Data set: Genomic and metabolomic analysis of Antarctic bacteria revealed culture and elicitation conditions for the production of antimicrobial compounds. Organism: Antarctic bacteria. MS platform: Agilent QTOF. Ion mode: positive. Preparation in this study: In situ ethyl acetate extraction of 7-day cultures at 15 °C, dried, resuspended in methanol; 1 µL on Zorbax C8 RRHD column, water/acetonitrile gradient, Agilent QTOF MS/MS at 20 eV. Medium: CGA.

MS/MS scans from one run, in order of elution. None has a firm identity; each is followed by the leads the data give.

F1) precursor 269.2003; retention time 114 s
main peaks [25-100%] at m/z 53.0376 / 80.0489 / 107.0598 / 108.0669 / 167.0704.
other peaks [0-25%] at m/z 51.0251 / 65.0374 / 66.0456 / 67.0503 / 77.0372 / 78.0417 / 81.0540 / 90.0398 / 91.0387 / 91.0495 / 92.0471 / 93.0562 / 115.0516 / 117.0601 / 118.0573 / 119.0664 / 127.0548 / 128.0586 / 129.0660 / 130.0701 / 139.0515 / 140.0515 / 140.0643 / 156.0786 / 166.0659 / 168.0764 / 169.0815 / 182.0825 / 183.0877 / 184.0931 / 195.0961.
Likely formula C18H24N2 ([M+H]+, ion C18H25N2+). A better scan would help confirm this.
Ranked candidates for C18H24N2 [M+H]+: 6PPD, CC(C)CC(C)Nc1ccc(Nc2ccccc2)cc1 0.22; 4-N-hexan-2-yl-1-N-phenylbenzene-1,4-diamine, CCCCC(C)Nc1ccc(Nc2ccccc2)cc1 0.11; none of these 0.67
Peak assignments: 53.0376: C4H5+; 65.0374: C5H5+; 77.0372: C6H5+; 80.0489: C5H6N+; 107.0598: C6H7N2+; 127.0548: C10H7+

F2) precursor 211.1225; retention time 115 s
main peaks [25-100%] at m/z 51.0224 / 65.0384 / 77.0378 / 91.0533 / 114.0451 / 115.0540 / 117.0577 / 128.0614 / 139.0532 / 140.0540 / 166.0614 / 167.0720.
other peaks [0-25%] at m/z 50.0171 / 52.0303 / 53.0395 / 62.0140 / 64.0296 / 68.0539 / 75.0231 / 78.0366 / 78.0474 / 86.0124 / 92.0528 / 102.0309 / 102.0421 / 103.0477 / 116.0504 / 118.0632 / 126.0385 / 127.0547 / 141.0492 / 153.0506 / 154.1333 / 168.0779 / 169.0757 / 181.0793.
Likely formula C14H14N2 ([M+H]+, ion C14H15N2+).
Ranked candidates for C14H14N2 [M+H]+: N,N-diphenylaziridin-1-amine, c1ccc(N(c2ccccc2)N2CC2)cc1 0.07; 2-ethenyl-1,1-diphenylhydrazine, C=CNN(c1ccccc1)c1ccccc1 0.05; none of these 0.88
Peak assignments: 51.0224: C4H3+; 53.0395: C4H5+; 65.0384: C5H5+; 77.0378: C6H5+; 91.0533: C7H7+; 115.0540: C9H7+ loss of C5H8N2; 127.0547: C10H7+ loss of C4H8N2; 139.0532: C11H7+ loss of C3H8N2

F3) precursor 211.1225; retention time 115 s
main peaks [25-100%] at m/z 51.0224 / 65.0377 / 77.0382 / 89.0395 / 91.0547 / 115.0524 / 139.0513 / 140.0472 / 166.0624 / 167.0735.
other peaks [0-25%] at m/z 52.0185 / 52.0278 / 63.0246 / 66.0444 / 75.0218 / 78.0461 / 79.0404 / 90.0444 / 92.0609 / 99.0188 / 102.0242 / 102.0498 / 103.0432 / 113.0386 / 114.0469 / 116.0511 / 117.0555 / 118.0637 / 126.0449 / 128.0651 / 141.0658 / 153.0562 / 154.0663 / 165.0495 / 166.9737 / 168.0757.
Likely formula C14H14N2 ([M+H]+, ion C14H15N2+).
Ranked candidates for C14H14N2 [M+H]+: N,N-diphenylaziridin-1-amine, c1ccc(N(c2ccccc2)N2CC2)cc1 0.07; 2-ethenyl-1,1-diphenylhydrazine, C=CNN(c1ccccc1)c1ccccc1 0.05; none of these 0.88
Peak assignments: 51.0224: C4H3+; 52.0185: C3H2N+; 65.0377: C5H5+; 77.0382: C6H5+; 89.0395: C7H5+; 91.0547: C7H7+; 113.0386: C9H5+ loss of C5H10N2; 115.0524: C9H7+ loss of C5H8N2; 118.0637: C8H8N+ loss of C6H7N

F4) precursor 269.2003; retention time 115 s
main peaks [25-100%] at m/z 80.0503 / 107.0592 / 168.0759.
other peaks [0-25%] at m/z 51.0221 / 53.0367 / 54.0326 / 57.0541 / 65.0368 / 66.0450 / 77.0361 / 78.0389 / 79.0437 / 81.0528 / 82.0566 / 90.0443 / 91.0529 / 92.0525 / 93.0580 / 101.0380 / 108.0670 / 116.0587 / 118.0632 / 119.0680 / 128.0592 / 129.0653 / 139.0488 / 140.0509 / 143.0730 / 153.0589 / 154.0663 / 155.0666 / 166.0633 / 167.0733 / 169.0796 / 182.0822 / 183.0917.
Likely 6PPD, CC(C)CC(C)Nc1ccc(Nc2ccccc2)cc1 (C18H24N2, [M+H]+). Likely class: Organonitrogen compounds.
Ranked candidates for C18H24N2 [M+H]+: 6PPD, CC(C)CC(C)Nc1ccc(Nc2ccccc2)cc1 0.85; 4-N-hexan-2-yl-1-N-phenylbenzene-1,4-diamine, CCCCC(C)Nc1ccc(Nc2ccccc2)cc1 0.04; none of these 0.11
Peak assignments: 51.0221: C4H3+; 54.0326: C3H4N+; 65.0368: C5H5+; 80.0503: C5H6N+; 91.0529: C7H7+; 101.0380: C8H5+; 107.0592: C6H7N2+; 118.0632: C8H8N+; 183.0917: C12H11N2+ loss of C6H14

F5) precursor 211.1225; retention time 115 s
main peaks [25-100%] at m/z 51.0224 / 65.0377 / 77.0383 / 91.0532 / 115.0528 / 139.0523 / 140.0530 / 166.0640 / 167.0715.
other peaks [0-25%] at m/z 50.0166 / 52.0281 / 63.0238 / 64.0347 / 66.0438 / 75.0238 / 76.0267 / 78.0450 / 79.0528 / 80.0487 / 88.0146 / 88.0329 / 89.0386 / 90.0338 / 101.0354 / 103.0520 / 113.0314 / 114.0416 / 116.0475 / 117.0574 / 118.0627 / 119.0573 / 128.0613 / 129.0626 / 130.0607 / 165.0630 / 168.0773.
Likely formula C14H14N2 ([M+H]+, ion C14H15N2+).
Ranked candidates for C14H14N2 [M+H]+: N,N-diphenylaziridin-1-amine, c1ccc(N(c2ccccc2)N2CC2)cc1 0.07; 2-ethenyl-1,1-diphenylhydrazine, C=CNN(c1ccccc1)c1ccccc1 0.05; none of these 0.88
Peak assignments: 51.0224: C4H3+; 63.0238: C5H3+; 65.0377: C5H5+; 77.0383: C6H5+; 79.0528: C6H7+; 80.0487: C5H6N+; 89.0386: C7H5+; 90.0338: C6H4N+; 91.0532: C7H7+; 115.0528: C9H7+ loss of C5H8N2; 116.0475: C8H6N+ loss of C6H9N; 139.0523: C11H7+ loss of C3H8N2; 166.0640: C12H8N+ loss of C2H7N

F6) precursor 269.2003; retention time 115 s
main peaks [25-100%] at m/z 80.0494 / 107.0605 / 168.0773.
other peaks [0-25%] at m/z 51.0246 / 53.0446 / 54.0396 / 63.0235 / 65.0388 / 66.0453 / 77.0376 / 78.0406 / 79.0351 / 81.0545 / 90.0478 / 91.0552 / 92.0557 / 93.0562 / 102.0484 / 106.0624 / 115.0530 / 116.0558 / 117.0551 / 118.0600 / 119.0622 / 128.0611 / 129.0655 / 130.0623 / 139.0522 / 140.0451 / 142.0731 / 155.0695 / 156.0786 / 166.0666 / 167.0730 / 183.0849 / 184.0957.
Likely 6PPD, CC(C)CC(C)Nc1ccc(Nc2ccccc2)cc1 (C18H24N2, [M+H]+). Likely class: Organonitrogen compounds.
Ranked candidates for C18H24N2 [M+H]+: 6PPD, CC(C)CC(C)Nc1ccc(Nc2ccccc2)cc1 0.84; 4-N-hexan-2-yl-1-N-phenylbenzene-1,4-diamine, CCCCC(C)Nc1ccc(Nc2ccccc2)cc1 0.04; none of these 0.12
Peak assignments: 63.0235: C5H3+; 65.0388: C5H5+; 77.0376: C6H5+ phenyl; 80.0494: C5H6N+; 91.0552: C7H7+; 107.0605: C6H7N2+; 115.0530: C9H7+; 139.0522: C11H7+

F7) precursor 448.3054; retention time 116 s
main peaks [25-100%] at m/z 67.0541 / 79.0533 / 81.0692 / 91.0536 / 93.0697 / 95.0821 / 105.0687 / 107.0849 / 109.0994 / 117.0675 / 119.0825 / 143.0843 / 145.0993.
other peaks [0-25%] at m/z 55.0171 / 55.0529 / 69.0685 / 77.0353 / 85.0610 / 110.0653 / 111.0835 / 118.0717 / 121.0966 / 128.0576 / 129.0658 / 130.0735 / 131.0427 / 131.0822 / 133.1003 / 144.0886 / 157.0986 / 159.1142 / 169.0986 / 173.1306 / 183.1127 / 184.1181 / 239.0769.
Likely formula C26H41NO5 ([M+H]+, ion C26H42NO5+). Likely class: Steroids and steroid derivatives.
Peak assignments: 55.0171: C3H3O+; 55.0529: C4H7+; 67.0541: C5H7+; 69.0685: C5H9+; 79.0533: C6H7+; 81.0692: C6H9+; 91.0536: C7H7+; 93.0697: C7H9+; 105.0687: C8H9+; 107.0849: C8H11+; 109.0994: C8H13+; 133.1003: C10H13+; 143.0843: C11H11+; 145.0993: C11H13+; 173.1306: C13H17+

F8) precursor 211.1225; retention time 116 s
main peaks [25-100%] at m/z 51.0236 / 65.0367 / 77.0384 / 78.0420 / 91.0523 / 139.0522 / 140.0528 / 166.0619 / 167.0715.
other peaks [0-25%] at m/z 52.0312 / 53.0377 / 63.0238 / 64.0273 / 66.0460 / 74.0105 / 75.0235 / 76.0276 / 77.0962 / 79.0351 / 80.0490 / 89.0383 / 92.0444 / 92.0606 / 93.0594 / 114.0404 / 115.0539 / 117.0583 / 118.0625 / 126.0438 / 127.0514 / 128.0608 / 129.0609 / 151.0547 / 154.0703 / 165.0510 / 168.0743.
Likely formula C14H14N2 ([M+H]+, ion C14H15N2+).
Ranked candidates for C14H14N2 [M+H]+: N,N-diphenylaziridin-1-amine, c1ccc(N(c2ccccc2)N2CC2)cc1 0.07; 2-ethenyl-1,1-diphenylhydrazine, C=CNN(c1ccccc1)c1ccccc1 0.05; none of these 0.88
Peak assignments: 51.0236: C4H3+; 53.0377: C4H5+; 63.0238: C5H3+; 77.0384: C6H5+; 80.0490: C5H6N+; 89.0383: C7H5+; 91.0523: C7H7+; 115.0539: C9H7+ loss of C5H8N2; 139.0522: C11H7+ loss of C3H8N2; 151.0547: C12H7+ loss of C2H8N2

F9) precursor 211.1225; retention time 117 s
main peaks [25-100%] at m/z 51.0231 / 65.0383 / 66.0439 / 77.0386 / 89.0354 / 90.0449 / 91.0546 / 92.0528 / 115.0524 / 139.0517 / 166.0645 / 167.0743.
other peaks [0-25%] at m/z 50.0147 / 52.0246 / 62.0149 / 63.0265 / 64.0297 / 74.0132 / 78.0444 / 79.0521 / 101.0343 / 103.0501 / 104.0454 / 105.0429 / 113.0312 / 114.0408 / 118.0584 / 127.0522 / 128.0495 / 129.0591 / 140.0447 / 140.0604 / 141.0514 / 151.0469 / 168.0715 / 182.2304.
Likely formula C14H14N2 ([M+H]+, ion C14H15N2+).
Ranked candidates for C14H14N2 [M+H]+: N,N-diphenylaziridin-1-amine, c1ccc(N(c2ccccc2)N2CC2)cc1 0.07; 2-ethenyl-1,1-diphenylhydrazine, C=CNN(c1ccccc1)c1ccccc1 0.05; none of these 0.88
Peak assignments: 51.0231: C4H3+; 65.0383: C5H5+; 77.0386: C6H5+; 91.0546: C7H7+; 105.0429: C6H5N2+; 115.0524: C9H7+ loss of C5H8N2; 127.0522: C10H7+ loss of C4H8N2; 128.0495: C9H6N+ loss of C5H9N; 166.0645: C12H8N+ loss of C2H7N

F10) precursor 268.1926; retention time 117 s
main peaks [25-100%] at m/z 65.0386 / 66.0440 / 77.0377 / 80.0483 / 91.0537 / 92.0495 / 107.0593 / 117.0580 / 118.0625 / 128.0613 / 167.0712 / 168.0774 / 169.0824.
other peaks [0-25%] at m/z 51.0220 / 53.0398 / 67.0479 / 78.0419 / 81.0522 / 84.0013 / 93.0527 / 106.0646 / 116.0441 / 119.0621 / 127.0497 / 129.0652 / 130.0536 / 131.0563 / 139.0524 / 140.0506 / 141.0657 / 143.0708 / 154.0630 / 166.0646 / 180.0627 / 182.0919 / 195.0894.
By mass alone: 93.0527 C3H9O3+, 92.0495 C6H6N+, 65.0386 C5H5+, 53.0398 C4H5+.

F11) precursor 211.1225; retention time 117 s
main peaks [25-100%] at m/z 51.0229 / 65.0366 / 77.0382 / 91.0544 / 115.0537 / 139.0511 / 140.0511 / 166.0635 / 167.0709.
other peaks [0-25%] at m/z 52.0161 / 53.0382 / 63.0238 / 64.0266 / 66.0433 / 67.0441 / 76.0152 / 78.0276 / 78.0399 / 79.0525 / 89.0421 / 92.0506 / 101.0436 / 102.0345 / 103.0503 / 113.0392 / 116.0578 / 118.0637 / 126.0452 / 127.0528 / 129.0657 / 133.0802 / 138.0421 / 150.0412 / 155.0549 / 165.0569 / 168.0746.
Likely formula C14H14N2 ([M+H]+, ion C14H15N2+).
Ranked candidates for C14H14N2 [M+H]+: N,N-diphenylaziridin-1-amine, c1ccc(N(c2ccccc2)N2CC2)cc1 0.07; 2-ethenyl-1,1-diphenylhydrazine, C=CNN(c1ccccc1)c1ccccc1 0.05; none of these 0.88
Peak assignments: 51.0229: C4H3+; 53.0382: C4H5+; 63.0238: C5H3+; 77.0382: C6H5+; 79.0525: C6H7+; 91.0544: C7H7+; 92.0506: C6H6N+; 102.0345: C7H4N+; 113.0392: C9H5+ loss of C5H10N2; 115.0537: C9H7+ loss of C5H8N2; 118.0637: C8H8N+ loss of C6H7N; 127.0528: C10H7+ loss of C4H8N2; 166.0635: C12H8N+ loss of C2H7N

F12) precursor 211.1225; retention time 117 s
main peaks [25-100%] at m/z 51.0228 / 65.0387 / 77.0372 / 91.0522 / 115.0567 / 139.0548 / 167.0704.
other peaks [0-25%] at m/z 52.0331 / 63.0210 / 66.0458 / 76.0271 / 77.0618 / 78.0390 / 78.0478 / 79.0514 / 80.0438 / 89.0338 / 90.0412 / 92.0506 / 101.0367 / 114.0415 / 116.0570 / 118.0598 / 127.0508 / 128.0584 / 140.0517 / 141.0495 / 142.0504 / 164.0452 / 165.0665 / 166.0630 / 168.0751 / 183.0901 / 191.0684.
Likely formula C14H14N2 ([M+H]+, ion C14H15N2+). A better scan would help confirm this.
Peak assignments: 51.0228: C4H3+; 65.0387: C5H5+; 77.0372: C6H5+; 92.0506: C6H6N+; 101.0367: C8H5+; 139.0548: C11H7+ loss of C3H8N2; 166.0630: C12H8N+ loss of C2H7N; 183.0901: C12H11N2+ loss of C2H4

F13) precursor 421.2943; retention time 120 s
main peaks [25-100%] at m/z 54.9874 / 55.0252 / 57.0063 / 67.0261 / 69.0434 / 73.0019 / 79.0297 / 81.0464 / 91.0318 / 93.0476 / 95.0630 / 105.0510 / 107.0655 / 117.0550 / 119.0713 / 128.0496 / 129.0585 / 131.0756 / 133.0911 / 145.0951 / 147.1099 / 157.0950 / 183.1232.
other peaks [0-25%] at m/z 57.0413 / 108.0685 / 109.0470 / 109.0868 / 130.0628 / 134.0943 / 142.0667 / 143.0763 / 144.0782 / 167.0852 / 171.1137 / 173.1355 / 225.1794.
The ion is C25H41O5+. A better scan would help confirm this. Some main peaks are unassigned, so the spectrum may be mixed.

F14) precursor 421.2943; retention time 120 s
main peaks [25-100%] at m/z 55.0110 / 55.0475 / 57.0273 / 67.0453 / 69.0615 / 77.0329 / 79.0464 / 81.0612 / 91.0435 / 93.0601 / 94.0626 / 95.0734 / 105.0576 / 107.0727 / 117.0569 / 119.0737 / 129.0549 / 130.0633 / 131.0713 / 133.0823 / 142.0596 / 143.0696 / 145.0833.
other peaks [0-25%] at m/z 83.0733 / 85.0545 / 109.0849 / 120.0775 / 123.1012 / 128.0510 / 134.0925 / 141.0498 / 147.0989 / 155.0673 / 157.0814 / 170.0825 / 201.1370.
The ion is C25H41O5+. A better scan would help confirm this. Some main peaks are unassigned, so the spectrum may be mixed.

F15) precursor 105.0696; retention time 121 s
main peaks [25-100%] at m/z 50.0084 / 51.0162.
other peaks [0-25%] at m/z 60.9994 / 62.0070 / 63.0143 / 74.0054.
The ion is C8H9+. Some main peaks are unassigned, so the spectrum may be mixed.

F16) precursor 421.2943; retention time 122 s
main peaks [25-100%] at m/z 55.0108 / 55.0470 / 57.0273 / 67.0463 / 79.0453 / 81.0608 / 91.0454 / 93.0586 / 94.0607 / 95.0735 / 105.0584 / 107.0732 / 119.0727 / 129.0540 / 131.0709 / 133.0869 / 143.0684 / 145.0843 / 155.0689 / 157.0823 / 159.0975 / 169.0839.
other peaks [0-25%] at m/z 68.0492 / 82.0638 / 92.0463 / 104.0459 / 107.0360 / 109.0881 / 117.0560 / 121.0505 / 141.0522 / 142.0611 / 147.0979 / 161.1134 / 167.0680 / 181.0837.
The ion is C25H41O5+. A better scan would help confirm this. Some main peaks are unassigned, so the spectrum may be mixed.
